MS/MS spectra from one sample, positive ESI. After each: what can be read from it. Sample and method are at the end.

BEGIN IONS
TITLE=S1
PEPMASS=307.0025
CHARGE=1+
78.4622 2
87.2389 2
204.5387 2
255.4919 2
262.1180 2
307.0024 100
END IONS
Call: Ion formula C10H9ClN4NaO2S+; adduct and structure open. This ion alone may not settle the call. Retention time: 2.5 min.

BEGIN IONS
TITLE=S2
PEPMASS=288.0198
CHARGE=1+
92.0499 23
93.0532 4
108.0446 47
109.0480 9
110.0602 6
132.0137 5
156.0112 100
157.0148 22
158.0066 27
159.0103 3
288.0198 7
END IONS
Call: Tentatively Cc1onc(NS(=O)(=O)c2ccc(N)cc2)c1Cl (C10H10ClN3O3S, [M+H]+). (p = 0.67). Retention time: 2.5 min.
Chance of each structure for C10H10ClN3O3S [M+H]+: Cc1onc(NS(=O)(=O)c2ccc(N)cc2)c1Cl 0.67; none of these 0.33
Fragment ions: 92.0499 C6H6N+; 108.0446 C6H6NO+; 110.0602 C6H8NO+; 156.0112 C6H6NO2S+; 288.0198 C10H11ClN3O3S+ precursor

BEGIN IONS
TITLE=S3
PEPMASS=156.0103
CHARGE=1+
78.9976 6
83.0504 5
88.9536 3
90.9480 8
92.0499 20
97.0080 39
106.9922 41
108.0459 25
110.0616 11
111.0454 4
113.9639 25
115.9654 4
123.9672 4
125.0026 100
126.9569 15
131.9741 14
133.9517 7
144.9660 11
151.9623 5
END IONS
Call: Ion formula probably C6H6NO2S+. This spectrum alone may not be enough to confirm it. Much of the strong signal is not assigned to this ion. Retention time: 2.6 min.

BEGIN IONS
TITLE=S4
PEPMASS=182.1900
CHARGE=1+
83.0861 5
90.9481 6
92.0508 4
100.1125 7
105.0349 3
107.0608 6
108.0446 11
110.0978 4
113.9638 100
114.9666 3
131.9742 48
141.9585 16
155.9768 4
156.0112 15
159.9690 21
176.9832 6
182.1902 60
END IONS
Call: Ion formula C12H24N+; adduct and structure open. Much of the strong signal is not assigned to this ion. Retention time: 2.6 min.

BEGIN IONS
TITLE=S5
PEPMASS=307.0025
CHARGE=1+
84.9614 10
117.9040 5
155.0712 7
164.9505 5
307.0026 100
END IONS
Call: Ion formula C10H9ClN4NaO2S+; adduct and structure open. This ion alone may not settle the call. Retention time: 2.6 min.

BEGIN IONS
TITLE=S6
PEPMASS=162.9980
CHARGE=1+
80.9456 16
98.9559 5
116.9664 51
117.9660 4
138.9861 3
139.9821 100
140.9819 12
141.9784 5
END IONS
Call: Reads as inorganic or metal-containing ion. (p = 0.80). Retention time: 2.7 min.

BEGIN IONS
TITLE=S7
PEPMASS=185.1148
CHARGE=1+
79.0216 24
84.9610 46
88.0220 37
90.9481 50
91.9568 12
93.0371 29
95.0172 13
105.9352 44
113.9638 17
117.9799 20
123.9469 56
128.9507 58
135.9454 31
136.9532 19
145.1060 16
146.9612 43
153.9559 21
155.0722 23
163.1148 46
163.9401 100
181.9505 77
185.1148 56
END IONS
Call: No formula scored well. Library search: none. Retention time: 2.7 min.

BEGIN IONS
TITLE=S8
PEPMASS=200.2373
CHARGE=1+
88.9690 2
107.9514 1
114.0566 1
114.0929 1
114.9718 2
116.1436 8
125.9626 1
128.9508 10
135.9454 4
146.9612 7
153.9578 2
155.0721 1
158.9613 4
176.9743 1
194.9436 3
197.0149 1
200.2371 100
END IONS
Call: Ion formula probably C13H30N+. Retention time: 2.7 min.

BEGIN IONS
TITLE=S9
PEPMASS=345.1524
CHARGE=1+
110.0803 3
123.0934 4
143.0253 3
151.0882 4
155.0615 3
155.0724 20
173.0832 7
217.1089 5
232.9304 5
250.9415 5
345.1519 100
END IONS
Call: Ion formula probably C14H26NaO8+. This scan alone may not settle the call. Retention time: 2.7 min.

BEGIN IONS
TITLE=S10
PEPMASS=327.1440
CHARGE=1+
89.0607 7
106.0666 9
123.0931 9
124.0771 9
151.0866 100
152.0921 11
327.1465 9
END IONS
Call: Fragments with one fitting formula: 124.0771 C7H10NO+, 123.0931 C7H11N2+, 106.0666 C7H8N+, 89.0607 C4H9O2+. No formula scored well. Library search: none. Retention time: 2.8 min.

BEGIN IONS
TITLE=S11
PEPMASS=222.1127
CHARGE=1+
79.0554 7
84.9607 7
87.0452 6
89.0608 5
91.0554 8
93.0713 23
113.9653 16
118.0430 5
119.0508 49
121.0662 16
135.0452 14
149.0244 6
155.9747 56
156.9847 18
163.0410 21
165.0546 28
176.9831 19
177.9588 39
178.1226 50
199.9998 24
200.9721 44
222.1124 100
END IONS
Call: Ion formula C12H16NO3+; adduct and structure open. Much of the strong signal is not assigned to this ion. Retention time: 2.8 min.

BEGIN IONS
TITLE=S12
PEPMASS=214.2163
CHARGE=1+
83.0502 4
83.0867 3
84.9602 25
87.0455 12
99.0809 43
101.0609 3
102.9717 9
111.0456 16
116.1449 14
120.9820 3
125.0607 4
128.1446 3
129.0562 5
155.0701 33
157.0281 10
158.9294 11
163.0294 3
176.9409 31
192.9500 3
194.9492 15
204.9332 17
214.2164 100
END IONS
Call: C13H28NO+; most likely C13H27NO as [M+H]+. No structure assigned. Much of the strong signal is not assigned to this ion. Retention time: 2.8 min.

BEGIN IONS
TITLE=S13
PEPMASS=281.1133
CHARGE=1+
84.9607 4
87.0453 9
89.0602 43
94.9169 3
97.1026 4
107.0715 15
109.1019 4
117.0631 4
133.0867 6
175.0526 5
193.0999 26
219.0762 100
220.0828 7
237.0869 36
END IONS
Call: Formula candidates: C13H17N2O5+ (69% of fragment height). Top candidate: [M+H]+ of C13H16N2O5. If C13H17N2O5+: assigned ions: 237.0869 C11H13N2O4+, 219.0762 C11H11N2O3+, 133.0867 C6H13O3+, 107.0715 C4H11O3+, 89.0602 C4H9O2+, 87.0453 C4H7O2+. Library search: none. Retention time: 2.8 min.

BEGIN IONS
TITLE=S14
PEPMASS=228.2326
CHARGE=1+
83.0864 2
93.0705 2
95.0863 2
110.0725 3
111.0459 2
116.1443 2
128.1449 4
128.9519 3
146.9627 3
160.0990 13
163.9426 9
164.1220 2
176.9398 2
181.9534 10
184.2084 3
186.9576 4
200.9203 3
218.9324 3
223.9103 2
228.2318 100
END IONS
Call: Ion formula probably C14H30NO+. This scan alone may not settle the call. Retention time: 2.8 min.

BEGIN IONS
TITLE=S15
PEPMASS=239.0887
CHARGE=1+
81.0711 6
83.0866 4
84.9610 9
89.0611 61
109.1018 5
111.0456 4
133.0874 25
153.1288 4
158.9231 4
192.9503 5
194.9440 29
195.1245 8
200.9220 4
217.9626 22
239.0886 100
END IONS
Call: Tentatively Lactone G (AA-DEG), O=C1CCCCC(=O)OCCOCCO1 (C10H16O5, [M+Na]+). This ion alone may not settle the call. (p = 0.58). Retention time: 2.9 min.
Fragment ions: 81.0711 C6H9+; 83.0866 C6H11+; 89.0611 C4H9O2+; 109.1018 C8H13+; 111.0456 C6H7O2+; 133.0874 C6H13O3+; 239.0886 C10H16NaO5+ precursor

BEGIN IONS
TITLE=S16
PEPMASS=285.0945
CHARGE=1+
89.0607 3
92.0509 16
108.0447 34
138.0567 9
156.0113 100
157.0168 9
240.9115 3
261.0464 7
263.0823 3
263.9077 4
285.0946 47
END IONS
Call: Ion formula probably C11H18NaO7+. This ion alone may not settle the call. Much of the strong signal is not assigned to this ion. Retention time: 2.9 min.

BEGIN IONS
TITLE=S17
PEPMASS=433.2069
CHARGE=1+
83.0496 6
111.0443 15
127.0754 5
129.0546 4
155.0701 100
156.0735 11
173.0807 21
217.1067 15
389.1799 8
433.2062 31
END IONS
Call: Tentatively 1,4,7,14,17,20-hexaoxacyclohexacosane-8,13,21,26-tetrone, O=C1CCCCC(=O)OCCOCCOC(=O)CCCCC(=O)OCCOCCO1 (C20H32O10, [M+H]+). Class: Carboxylic acids and derivatives. (p = 0.67). Retention time: 2.9 min.
Chance of each structure for C20H32O10 [M+H]+: 1,4,7,14,17,20-hexaoxacyclohexacosane-8,13,21,26-tetrone, O=C1CCCCC(=O)OCCOCCOC(=O)CCCCC(=O)OCCOCCO1 0.67; none of these 0.33
Fragment ions: 83.0496 C5H7O+; 111.0443 C6H7O2+; 127.0754 C7H11O2+; 129.0546 C6H9O3+; 155.0701 C8H11O3+; 173.0807 C8H13O4+; 217.1067 C10H17O5+; 389.1799 C18H29O9+ (C2H4O lost); 433.2062 C20H33O10+ precursor

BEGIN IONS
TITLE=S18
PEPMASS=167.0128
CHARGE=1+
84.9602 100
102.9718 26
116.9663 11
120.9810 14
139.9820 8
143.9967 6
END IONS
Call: Reads as inorganic or metal-containing ion. (p = 0.80). Retention time: 2.9 min.

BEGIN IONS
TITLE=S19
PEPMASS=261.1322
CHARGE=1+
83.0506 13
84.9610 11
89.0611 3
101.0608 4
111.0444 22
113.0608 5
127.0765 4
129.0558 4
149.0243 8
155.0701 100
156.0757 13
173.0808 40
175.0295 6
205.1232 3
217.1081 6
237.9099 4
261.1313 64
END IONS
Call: Reads as magnesium adduct ion (MgC12H19N3O2+). (p = 0.65). Retention time: 3.0 min.

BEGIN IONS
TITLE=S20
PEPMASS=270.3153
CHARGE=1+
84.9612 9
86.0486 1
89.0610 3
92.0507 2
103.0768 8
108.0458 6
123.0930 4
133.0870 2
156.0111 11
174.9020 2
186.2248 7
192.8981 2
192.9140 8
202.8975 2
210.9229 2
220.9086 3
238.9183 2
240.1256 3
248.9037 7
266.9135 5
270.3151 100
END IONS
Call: Ion formula probably C18H40N+. Retention time: 3.1 min.

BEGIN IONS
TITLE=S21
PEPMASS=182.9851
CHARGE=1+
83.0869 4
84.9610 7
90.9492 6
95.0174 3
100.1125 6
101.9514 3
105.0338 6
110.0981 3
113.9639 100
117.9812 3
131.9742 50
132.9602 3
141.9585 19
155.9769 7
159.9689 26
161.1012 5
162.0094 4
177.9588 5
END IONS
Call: Reads as inorganic or metal-containing ion. (p = 0.80). Retention time: 3.1 min.

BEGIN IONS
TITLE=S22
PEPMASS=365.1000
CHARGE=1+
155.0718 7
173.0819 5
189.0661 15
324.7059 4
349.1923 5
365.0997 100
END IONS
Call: Ion formula probably C19H18NaO6+. This scan alone may not settle the call. Retention time: 3.1 min.

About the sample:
Instrument: Q Exactive
Study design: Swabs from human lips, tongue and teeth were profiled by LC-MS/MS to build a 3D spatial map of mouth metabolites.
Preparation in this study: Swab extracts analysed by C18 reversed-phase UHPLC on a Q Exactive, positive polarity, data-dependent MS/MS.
Method: C18 RP-UHPLC, Q Exactive, positive mode
Run type: standard
Dataset: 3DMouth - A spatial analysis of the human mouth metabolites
